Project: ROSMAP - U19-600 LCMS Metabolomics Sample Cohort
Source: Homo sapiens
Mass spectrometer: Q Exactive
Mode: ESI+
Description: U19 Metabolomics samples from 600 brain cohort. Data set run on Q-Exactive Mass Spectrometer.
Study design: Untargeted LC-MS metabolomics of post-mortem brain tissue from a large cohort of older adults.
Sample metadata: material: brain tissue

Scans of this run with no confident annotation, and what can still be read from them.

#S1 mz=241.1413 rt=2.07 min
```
m/z:83.0221 intensity:2
m/z:85.0653 intensity:2 id:C5H9O+
m/z:95.0496 intensity:3 id:C6H7O+
m/z:97.0652 intensity:1
m/z:98.9846 intensity:1
m/z:99.0444 intensity:2 id:C5H7O2+
m/z:109.0652 intensity:2 id:C7H9O+
m/z:123.0805 intensity:2 id:C8H11O+
m/z:125.0961 intensity:1
m/z:135.0806 intensity:2 id:C9H11O+
m/z:139.0753 intensity:1
m/z:140.0707 intensity:2
m/z:140.8334 intensity:1
m/z:149.0961 intensity:2 id:C10H13O+ loss of CH9NaO3
m/z:163.0753 intensity:1
m/z:165.0908 intensity:1
m/z:181.0835 intensity:35 id:C8H14NaO3+ loss of C3H8O
m/z:182.0869 intensity:3
m/z:207.1378 intensity:2
m/z:217.0386 intensity:1
m/z:225.1119 intensity:1
m/z:241.1409 intensity:100 id:C11H22NaO4+ (precursor)
```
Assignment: Tentative composition C11H22NaO4+.
Candidates for C11H22O4 [M+Na]+, with the chance of each: 4-methoxy-2,4-dimethyl-6-propan-2-yloxyoxan-3-ol, COC1(C)CC(OC(C)C)OC(C)C1O: 0.05 | 2-(hydroxymethyl)-4,5-dimethyl-6-propan-2-yloxyoxan-3-ol, CC(C)OC1OC(CO)C(O)C(C)C1C: 0.05 | none of these: 0.90

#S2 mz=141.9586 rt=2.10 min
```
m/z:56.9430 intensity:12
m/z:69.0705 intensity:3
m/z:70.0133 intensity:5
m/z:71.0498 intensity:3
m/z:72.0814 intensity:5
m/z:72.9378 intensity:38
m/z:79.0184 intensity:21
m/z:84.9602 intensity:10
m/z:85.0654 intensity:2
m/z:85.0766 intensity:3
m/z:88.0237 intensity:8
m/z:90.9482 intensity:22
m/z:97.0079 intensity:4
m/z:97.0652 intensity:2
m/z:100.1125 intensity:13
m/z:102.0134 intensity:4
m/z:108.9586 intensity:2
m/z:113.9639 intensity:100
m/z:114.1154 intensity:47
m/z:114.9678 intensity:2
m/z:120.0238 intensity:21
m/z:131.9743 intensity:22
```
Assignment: Reads as inorganic or metal-containing ion.

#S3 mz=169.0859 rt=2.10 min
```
m/z:65.0393 intensity:12 id:C5H5+
m/z:72.0451 intensity:37
m/z:79.0549 intensity:11 id:C6H7+ loss of C3H6O3
m/z:81.0704 intensity:26 id:C6H9+ loss of C3H4O3
m/z:99.0445 intensity:30 id:C5H7O2+ loss of C4H6O
m/z:99.0808 intensity:100 id:C6H11O+ loss of C3H2O2
m/z:100.1125 intensity:26
m/z:107.0859 intensity:11 id:C8H11+ loss of CH2O3
m/z:109.0651 intensity:66 id:C7H9O+ loss of C2H4O2
m/z:111.0443 intensity:100 id:C6H7O2+ loss of C3H6O
m/z:111.0807 intensity:15 id:C7H11O+ loss of C2H2O2
m/z:123.0806 intensity:38 id:C8H11O+ loss of CH2O2
m/z:124.1122 intensity:15
m/z:125.0598 intensity:25 id:C7H9O2+ loss of C2H4O
m/z:125.1075 intensity:41
m/z:127.0755 intensity:14 id:C7H11O2+ loss of C2H2O
m/z:128.0194 intensity:20
m/z:140.1308 intensity:13
m/z:141.0909 intensity:17 id:C8H13O2+ loss of CO
m/z:146.0298 intensity:15
m/z:151.0755 intensity:15 id:C9H11O2+ loss of H2O
m/z:169.0860 intensity:25 id:C9H13O3+ (precursor)
```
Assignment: Ion C9H13O3+, likely [M+H]+ of C9H12O3; structure open.
Candidates for C9H12O3 [M+H]+, with the chance of each: methylhexahydrophthalic anhydride, CC12CCCCC1C(=O)OC2=O: 0.19 | 5-methyl-3a,4,5,6,7,7a-hexahydro-2-benzofuran-1,3-dione, CC1CCC2C(=O)OC(=O)C2C1: 0.12 | 4,4-dimethyl-3-(2-oxopropylidene)oxolan-2-one, CC(=O)C=C1C(=O)OCC1(C)C: 0.09 | none of these: 0.60

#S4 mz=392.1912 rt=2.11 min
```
m/z:57.0706 intensity:7 id:C4H9+
m/z:63.9798 intensity:2
m/z:70.0658 intensity:3
m/z:71.0862 intensity:11 id:C5H11+
m/z:110.0127 intensity:2
m/z:149.0233 intensity:100 id:C8H5O3+
m/z:150.0267 intensity:18
m/z:153.0548 intensity:5 id:C8H9O3+
m/z:153.8044 intensity:2
m/z:162.0628 intensity:3
m/z:167.0336 intensity:6 id:C8H7O4+
m/z:185.0807 intensity:24 id:C9H13O4+
m/z:186.0849 intensity:2
m/z:246.8833 intensity:2
m/z:256.9962 intensity:2
m/z:285.0006 intensity:2
m/z:286.0939 intensity:2
m/z:336.2219 intensity:2
m/z:377.1359 intensity:2
```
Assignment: Tentative composition C17H30NO9+.

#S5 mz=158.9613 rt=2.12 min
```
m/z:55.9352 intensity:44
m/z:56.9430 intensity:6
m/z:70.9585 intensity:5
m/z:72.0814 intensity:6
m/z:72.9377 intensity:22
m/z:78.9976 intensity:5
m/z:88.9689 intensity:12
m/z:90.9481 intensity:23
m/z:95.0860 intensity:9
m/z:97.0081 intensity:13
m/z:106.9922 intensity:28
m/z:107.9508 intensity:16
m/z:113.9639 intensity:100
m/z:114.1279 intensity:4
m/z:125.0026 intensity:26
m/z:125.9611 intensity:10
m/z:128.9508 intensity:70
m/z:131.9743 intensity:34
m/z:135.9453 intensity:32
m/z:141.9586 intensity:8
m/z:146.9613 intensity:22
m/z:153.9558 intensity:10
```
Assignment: Reads as inorganic or metal-containing ion.

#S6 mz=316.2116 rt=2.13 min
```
m/z:55.0186 intensity:2
m/z:62.0608 intensity:5 id:C2H8NO+
m/z:72.0815 intensity:2
m/z:81.0341 intensity:2
m/z:81.0704 intensity:5 id:C6H9+
m/z:84.0812 intensity:3
m/z:87.0446 intensity:2
m/z:102.0917 intensity:100 id:C5H12NO+
m/z:103.0950 intensity:6
m/z:115.0392 intensity:5 id:C5H7O3+
m/z:123.1170 intensity:20 id:C9H15+
m/z:128.1069 intensity:3
m/z:159.1128 intensity:11
m/z:170.0573 intensity:5
m/z:182.0573 intensity:2
m/z:184.1694 intensity:2
m/z:185.0807 intensity:4
m/z:187.1076 intensity:3
m/z:194.0573 intensity:2
m/z:197.0810 intensity:3
m/z:263.0912 intensity:6
m/z:316.2116 intensity:42 id:C16H30NO5+ (precursor)
```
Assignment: Ion C16H30NO5+, likely [M+H]+ of C16H29NO5; structure open.
Candidates for C16H29NO5 [M+H]+, with the chance of each: COC(=O)CCC(=O)OCCN1C(C)(C)CC(O)CC1(C)C: 0.11 | CC1(C)CC(OC(=O)CCCC(=O)O)CC(C)(C)N1CCO (in silico): 0.03 | COC(=O)CCC(=O)OC1CC(C)(C)N(CCO)C(C)(C)C1 (in silico): 0.03 | none of these: 0.83

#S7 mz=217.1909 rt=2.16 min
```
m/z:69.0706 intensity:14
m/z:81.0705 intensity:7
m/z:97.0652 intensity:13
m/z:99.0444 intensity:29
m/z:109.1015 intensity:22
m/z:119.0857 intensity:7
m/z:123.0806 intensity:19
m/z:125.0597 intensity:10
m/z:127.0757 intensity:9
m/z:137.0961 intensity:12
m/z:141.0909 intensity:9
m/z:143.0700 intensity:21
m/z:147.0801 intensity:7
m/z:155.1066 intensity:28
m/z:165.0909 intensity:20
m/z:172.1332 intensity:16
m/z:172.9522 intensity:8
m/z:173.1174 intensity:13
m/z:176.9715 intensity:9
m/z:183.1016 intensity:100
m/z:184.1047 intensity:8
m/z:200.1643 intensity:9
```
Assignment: Tentative composition C11H25N2O2+. This ion alone may not settle the call. Much of the strong signal is not assigned to this ion.

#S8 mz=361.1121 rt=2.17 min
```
m/z:62.9623 intensity:6
m/z:74.0092 intensity:6
m/z:76.0876 intensity:6
m/z:87.0446 intensity:32 id:C4H7O2+
m/z:95.0496 intensity:7 id:C6H7O+
m/z:101.0602 intensity:7 id:C5H9O2+
m/z:123.0444 intensity:10 id:C7H7O2+
m/z:132.1017 intensity:6
m/z:136.1100 intensity:6
m/z:137.0599 intensity:19 id:C8H9O2+
m/z:148.8912 intensity:6
m/z:165.0910 intensity:100 id:C10H13O2+
m/z:167.0703 intensity:79 id:C9H11O3+
m/z:181.0493 intensity:25 id:C9H9O4+
m/z:184.9344 intensity:8
m/z:193.0493 intensity:10 id:C10H9O4+
m/z:229.9049 intensity:7
m/z:276.7177 intensity:7
m/z:284.0547 intensity:7
m/z:342.8952 intensity:8
```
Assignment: Ion C15H21O10+, likely [M+H]+ of C15H20O10; structure open. This scan alone may not settle the call.
Candidates for C15H20O10 [M+H]+, with the chance of each: COc1cc(C(=O)OCC2OC(O)C(O)C(O)C2O)cc(OC)c1O: 0.23 | none of these: 0.77

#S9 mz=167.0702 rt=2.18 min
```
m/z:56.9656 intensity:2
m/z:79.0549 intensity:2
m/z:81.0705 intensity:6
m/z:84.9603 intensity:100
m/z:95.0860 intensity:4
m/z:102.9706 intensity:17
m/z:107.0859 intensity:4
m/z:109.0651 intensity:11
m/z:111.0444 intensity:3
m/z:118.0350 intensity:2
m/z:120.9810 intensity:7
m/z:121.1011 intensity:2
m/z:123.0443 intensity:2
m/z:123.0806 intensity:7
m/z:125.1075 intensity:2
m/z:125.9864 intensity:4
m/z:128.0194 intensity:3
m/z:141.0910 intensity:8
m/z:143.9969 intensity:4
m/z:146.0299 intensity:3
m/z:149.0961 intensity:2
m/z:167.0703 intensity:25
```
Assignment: Composition C9H11O3+; not identified further. Much of the strong signal is not assigned to this ion.

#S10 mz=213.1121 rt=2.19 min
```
m/z:71.0498 intensity:5 id:C4H7O+
m/z:81.0705 intensity:8 id:C6H9+
m/z:84.0814 intensity:5
m/z:88.0762 intensity:18
m/z:93.0703 intensity:8 id:C7H9+
m/z:99.0445 intensity:6 id:C5H7O2+
m/z:100.1123 intensity:5
m/z:103.0547 intensity:5 id:C8H7+
m/z:105.0702 intensity:5 id:C8H9+
m/z:107.0495 intensity:44 id:C7H7O+
m/z:107.0860 intensity:8 id:C8H11+
m/z:109.0653 intensity:9 id:C7H9O+
m/z:109.1015 intensity:5 id:C8H13+
m/z:120.0809 intensity:6
m/z:135.0805 intensity:18 id:C9H11O+ loss of C2H6O3
m/z:137.0961 intensity:9 id:C9H13O+ loss of C2H4O3
m/z:155.0703 intensity:10 id:C8H11O3+ loss of C3H6O
m/z:163.0752 intensity:28 id:C10H11O2+ loss of CH6O2
m/z:167.0702 intensity:100 id:C9H11O3+ loss of C2H6O
m/z:168.0737 intensity:9
m/z:195.1020 intensity:16 id:C11H15O3+ loss of H2O
m/z:213.1121 intensity:11 id:C11H17O4+ (precursor)
```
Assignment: [M+H]+ of C11H16O4; best candidate, uncertain: 4-(3-hydroxypropyl)-2,6-dimethoxyphenol, COc1cc(CCCO)cc(OC)c1O. Likely class: Phenols.
Candidates for C11H16O4 [M+H]+, with the chance of each: 4-(3-hydroxypropyl)-2,6-dimethoxyphenol, COc1cc(CCCO)cc(OC)c1O: 0.64 | none of these: 0.36

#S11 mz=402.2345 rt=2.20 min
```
m/z:53.0340 intensity:6
m/z:70.0659 intensity:8 id:C4H8N+
m/z:72.0814 intensity:43 id:C4H10N+
m/z:85.0290 intensity:11 id:C4H5O2+
m/z:86.0970 intensity:9 id:C5H12N+
m/z:86.9974 intensity:7
m/z:112.1125 intensity:7 id:C7H14N+
m/z:115.1418 intensity:7
m/z:116.0708 intensity:12 id:C5H10NO2+
m/z:127.0504 intensity:13 id:C5H7N2O2+
m/z:155.0451 intensity:16 id:C6H7N2O3+
m/z:172.0719 intensity:42 id:C6H10N3O3+
m/z:175.0390 intensity:16 id:C10H7O3+
m/z:180.0867 intensity:8 id:C6H14NO5+
m/z:207.0652 intensity:100 id:C11H11O4+
m/z:225.0759 intensity:42 id:C11H13O5+
m/z:231.1698 intensity:10 id:C11H23N2O3+
m/z:271.1405 intensity:13 id:C11H19N4O4+
m/z:284.2985 intensity:8
m/z:389.4586 intensity:7
```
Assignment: Tentative composition C17H32N5O6+.

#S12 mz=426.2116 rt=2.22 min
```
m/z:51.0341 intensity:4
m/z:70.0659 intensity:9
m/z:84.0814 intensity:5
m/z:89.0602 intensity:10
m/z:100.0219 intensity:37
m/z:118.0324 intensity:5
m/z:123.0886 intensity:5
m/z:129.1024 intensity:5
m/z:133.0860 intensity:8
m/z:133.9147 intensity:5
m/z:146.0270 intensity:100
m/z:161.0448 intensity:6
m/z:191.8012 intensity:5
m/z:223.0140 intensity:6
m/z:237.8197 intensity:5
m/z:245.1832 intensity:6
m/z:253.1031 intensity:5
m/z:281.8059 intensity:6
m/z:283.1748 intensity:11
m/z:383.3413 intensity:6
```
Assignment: Tentative composition C21H32NO8+. This scan alone may not settle the call. Much of the strong signal is not assigned to this ion.

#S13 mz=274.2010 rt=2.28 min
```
m/z:74.0971 intensity:7
m/z:95.0496 intensity:46 id:C6H7O+
m/z:95.0862 intensity:3
m/z:99.0444 intensity:27 id:C5H7O2+
m/z:104.0710 intensity:3
m/z:109.0651 intensity:11 id:C7H9O+
m/z:123.0807 intensity:3
m/z:133.1015 intensity:3
m/z:135.0805 intensity:8 id:C9H11O+
m/z:151.1118 intensity:10
m/z:153.0909 intensity:100
m/z:154.0943 intensity:11
m/z:169.1223 intensity:15 id:C10H17O2+
m/z:171.1018 intensity:3
m/z:175.1118 intensity:5 id:C12H15O+ loss of C2H13NO3
m/z:193.1226 intensity:5 id:C12H17O2+ loss of C2H11NO2
m/z:211.1328 intensity:52 id:C12H19O3+ loss of C2H9NO
m/z:212.1363 intensity:9
m/z:229.1434 intensity:4
m/z:229.9276 intensity:3
m/z:241.1425 intensity:3
m/z:274.2017 intensity:5 id:C14H28NO4+ (precursor)
```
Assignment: Tentative composition C14H28NO4+.

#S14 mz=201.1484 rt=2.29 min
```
m/z:71.0498 intensity:39 id:C4H7O+
m/z:73.0655 intensity:32 id:C4H9O+
m/z:81.0706 intensity:20 id:C6H9+
m/z:93.0704 intensity:26 id:C7H9+
m/z:95.0498 intensity:15 id:C6H7O+
m/z:95.0859 intensity:47 id:C7H11+
m/z:97.0653 intensity:59 id:C6H9O+
m/z:99.0809 intensity:51 id:C6H11O+
m/z:111.0809 intensity:14 id:C7H11O+ loss of C4H10O2
m/z:115.9798 intensity:35
m/z:116.9749 intensity:14
m/z:121.1015 intensity:19 id:C9H13+ loss of C2H8O3
m/z:123.0808 intensity:11 id:C8H11O+ loss of C3H10O2
m/z:128.1437 intensity:14
m/z:128.9513 intensity:15
m/z:131.9743 intensity:100
m/z:132.9696 intensity:25
m/z:149.9846 intensity:26
m/z:159.9692 intensity:42
m/z:160.9645 intensity:16
m/z:177.9797 intensity:18
m/z:183.1380 intensity:28 id:C11H19O2+ loss of H2O
```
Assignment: Ion C11H21O3+, likely [M+H]+ of C11H20O3; structure open.

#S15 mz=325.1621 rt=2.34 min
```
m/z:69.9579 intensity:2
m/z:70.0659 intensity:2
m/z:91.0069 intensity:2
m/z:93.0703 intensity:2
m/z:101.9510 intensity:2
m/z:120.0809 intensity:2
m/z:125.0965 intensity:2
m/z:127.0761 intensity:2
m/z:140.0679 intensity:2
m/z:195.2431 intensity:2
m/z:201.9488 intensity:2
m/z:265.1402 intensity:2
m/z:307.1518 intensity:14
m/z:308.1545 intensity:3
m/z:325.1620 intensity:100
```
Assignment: Precursor loses H2O to 307.1518. Fragments with one fitting formula: 125.0965 C8H13O+, 120.0809 C8H10N+, 93.0703 C7H9+. Possible markers: 120.0809 (phenylalanine immonium).

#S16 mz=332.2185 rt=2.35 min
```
m/z:72.0814 intensity:100 id:C4H10N+
m/z:74.0607 intensity:30 id:C3H8NO+
m/z:74.0971 intensity:95 id:C4H12N+
m/z:75.1004 intensity:9
m/z:86.0969 intensity:23 id:C5H12N+
m/z:128.1071 intensity:45 id:C7H14NO+
m/z:129.1102 intensity:8
m/z:132.1020 intensity:25 id:C6H14NO2+
m/z:138.0915 intensity:9 id:C8H12NO+
m/z:155.1178 intensity:9 id:C8H15N2O+
m/z:173.1285 intensity:87 id:C8H17N2O2+
m/z:174.1318 intensity:9
m/z:183.1016 intensity:15 id:C10H15O3+
m/z:183.1131 intensity:11 id:C9H15N2O2+
m/z:187.1440 intensity:9 id:C9H19N2O2+
m/z:201.1234 intensity:79 id:C9H17N2O3+
m/z:202.1273 intensity:10
m/z:215.1395 intensity:13 id:C10H19N2O3+
m/z:233.1495 intensity:67 id:C10H21N2O4+ loss of C5H9NO
m/z:250.1433 intensity:15 id:C14H20NO3+ loss of CH10N2O2
m/z:251.1278 intensity:14
m/z:281.1387 intensity:10
```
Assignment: Ion C15H30N3O5+, likely [M+H]+ of C15H29N3O5; structure open. Likely class: Polypeptides.
Candidates for C15H29N3O5 [M+H]+, with the chance of each: Val-Thr-Leu, CC(C)CC(NC(=O)C(NC(=O)C(N)C(C)C)C(C)O)C(=O)O: 0.16 | Val-Thr-Ile, CCC(C)C(NC(=O)C(NC(=O)C(N)C(C)C)C(C)O)C(=O)O: 0.06 | none of these: 0.78

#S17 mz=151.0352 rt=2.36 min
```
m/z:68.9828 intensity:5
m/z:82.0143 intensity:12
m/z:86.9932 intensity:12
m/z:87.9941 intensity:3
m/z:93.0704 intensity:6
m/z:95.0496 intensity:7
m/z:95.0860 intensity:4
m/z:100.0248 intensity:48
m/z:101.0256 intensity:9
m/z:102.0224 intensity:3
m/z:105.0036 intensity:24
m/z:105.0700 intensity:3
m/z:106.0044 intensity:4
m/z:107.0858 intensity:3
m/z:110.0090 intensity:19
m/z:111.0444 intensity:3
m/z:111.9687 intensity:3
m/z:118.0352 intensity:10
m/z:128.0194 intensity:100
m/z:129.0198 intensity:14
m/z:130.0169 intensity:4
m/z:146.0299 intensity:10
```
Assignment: Reads as magnesium adduct ion (MgC5H7N2O2+).

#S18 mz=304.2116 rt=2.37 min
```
m/z:72.0815 intensity:20
m/z:84.0451 intensity:9
m/z:90.9772 intensity:9
m/z:97.0654 intensity:10 id:C6H9O+
m/z:99.0444 intensity:18 id:C5H7O2+
m/z:101.0601 intensity:44 id:C5H9O2+
m/z:107.0860 intensity:9 id:C8H11+
m/z:125.0964 intensity:11 id:C8H13O+
m/z:130.0502 intensity:14
m/z:143.1069 intensity:14 id:C8H15O2+
m/z:148.0603 intensity:18
m/z:149.0961 intensity:36 id:C10H13O+
m/z:188.0703 intensity:19
m/z:205.0975 intensity:14
m/z:205.1228 intensity:11 id:C13H17O2+ loss of C2H13NO3
m/z:207.1379 intensity:100 id:C13H19O2+ loss of C2H11NO3
m/z:223.1329 intensity:17 id:C13H19O3+ loss of C2H11NO2
m/z:225.1483 intensity:24 id:C13H21O3+ loss of C2H9NO2
m/z:241.1437 intensity:12 id:C13H21O4+ loss of C2H9NO
m/z:243.1588 intensity:22 id:C13H23O4+ loss of C2H7NO
m/z:253.8811 intensity:10
m/z:259.1548 intensity:11 id:C13H23O5+ loss of C2H7N
```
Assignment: Ion C15H30NO5+, likely [M+NH4]+ of C15H26O5; structure open.

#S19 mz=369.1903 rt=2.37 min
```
m/z:85.0292 intensity:5 id:C4H5O2+
m/z:87.0445 intensity:4
m/z:89.0602 intensity:100 id:C4H9O2+
m/z:95.0859 intensity:11 id:C7H11+
m/z:105.0708 intensity:2
m/z:119.0863 intensity:2
m/z:123.0807 intensity:3
m/z:133.0860 intensity:54 id:C6H13O3+
m/z:135.1169 intensity:3
m/z:137.0965 intensity:2
m/z:147.1171 intensity:2
m/z:149.0962 intensity:14 id:C10H13O+
m/z:150.0998 intensity:2
m/z:151.1118 intensity:3
m/z:161.1322 intensity:3
m/z:177.1123 intensity:7 id:C8H17O4+
m/z:189.1270 intensity:15 id:C13H17O+
m/z:191.1435 intensity:2
m/z:207.1378 intensity:11 id:C13H19O2+
m/z:208.1418 intensity:2
m/z:239.1489 intensity:2
m/z:369.1875 intensity:11 id:C19H29O7+ (precursor)
```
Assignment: Tentative composition C19H29O7+. This ion alone may not settle the call.

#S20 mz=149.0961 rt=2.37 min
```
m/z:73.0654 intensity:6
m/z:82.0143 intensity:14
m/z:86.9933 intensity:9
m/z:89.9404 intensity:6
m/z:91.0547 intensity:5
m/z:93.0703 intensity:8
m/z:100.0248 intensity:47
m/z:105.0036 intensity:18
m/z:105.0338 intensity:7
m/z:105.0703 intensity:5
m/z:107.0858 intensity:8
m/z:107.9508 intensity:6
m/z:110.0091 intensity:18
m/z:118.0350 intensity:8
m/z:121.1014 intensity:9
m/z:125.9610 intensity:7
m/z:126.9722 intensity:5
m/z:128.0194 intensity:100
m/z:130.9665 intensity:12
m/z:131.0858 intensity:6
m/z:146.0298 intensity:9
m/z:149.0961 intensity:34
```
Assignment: Tentative composition C10H13O+. Much of the strong signal is not assigned to this ion.

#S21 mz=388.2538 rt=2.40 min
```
m/z:70.0658 intensity:13
m/z:74.0971 intensity:3
m/z:86.0969 intensity:3
m/z:87.0447 intensity:3
m/z:89.0602 intensity:100 id:C4H9O2+
m/z:90.0636 intensity:5
m/z:91.8891 intensity:2
m/z:101.8840 intensity:2
m/z:112.0872 intensity:6
m/z:123.0802 intensity:2
m/z:125.0965 intensity:2
m/z:133.0860 intensity:65 id:C6H13O3+
m/z:134.0894 intensity:5
m/z:149.0960 intensity:5 id:C10H13O+
m/z:177.1120 intensity:16 id:C8H17O4+
m/z:191.1433 intensity:2
m/z:195.1224 intensity:2
m/z:209.1534 intensity:8 id:C13H21O2+
m/z:247.0525 intensity:2
m/z:291.7596 intensity:3
m/z:371.2278 intensity:15 id:C16H35O9+ loss of NH3
m/z:372.2310 intensity:5
```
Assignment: Likely Octaethylene glycol, OCCOCCOCCOCCOCCOCCOCCOCCO (C16H34O9, [M+NH4]+).
Candidates for C16H34O9 [M+NH4]+, with the chance of each: Octaethylene glycol, OCCOCCOCCOCCOCCOCCOCCOCCO: 0.88 | none of these: 0.12

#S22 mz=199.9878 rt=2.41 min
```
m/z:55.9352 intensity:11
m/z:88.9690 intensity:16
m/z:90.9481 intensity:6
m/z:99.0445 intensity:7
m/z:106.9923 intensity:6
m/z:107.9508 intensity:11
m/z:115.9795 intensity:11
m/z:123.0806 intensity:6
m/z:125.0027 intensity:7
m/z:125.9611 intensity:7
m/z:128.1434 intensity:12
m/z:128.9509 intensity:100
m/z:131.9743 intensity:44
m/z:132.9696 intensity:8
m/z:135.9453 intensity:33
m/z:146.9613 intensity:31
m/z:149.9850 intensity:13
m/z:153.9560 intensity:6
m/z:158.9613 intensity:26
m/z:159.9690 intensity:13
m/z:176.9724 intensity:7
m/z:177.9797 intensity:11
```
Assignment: Reads as inorganic or metal-containing ion.
